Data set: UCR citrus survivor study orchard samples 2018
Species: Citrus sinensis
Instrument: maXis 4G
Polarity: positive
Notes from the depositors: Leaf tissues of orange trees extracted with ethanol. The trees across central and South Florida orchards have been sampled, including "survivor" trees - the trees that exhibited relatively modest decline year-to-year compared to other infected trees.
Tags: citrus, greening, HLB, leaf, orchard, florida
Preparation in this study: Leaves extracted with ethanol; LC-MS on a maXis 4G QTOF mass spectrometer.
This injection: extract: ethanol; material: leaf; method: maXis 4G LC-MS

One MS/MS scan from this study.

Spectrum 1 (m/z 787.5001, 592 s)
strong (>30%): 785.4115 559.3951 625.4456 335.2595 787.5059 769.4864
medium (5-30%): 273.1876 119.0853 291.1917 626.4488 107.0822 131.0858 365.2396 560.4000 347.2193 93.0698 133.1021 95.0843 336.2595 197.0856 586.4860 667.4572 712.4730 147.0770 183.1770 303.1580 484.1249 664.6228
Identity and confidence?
Neutral losses: H2O to 769.4864, C6H10O5 to 625.4456. Fragments with one fitting formula: 131.0858 C10H11+, 119.0853 C9H11+, 93.0698 C7H9+.
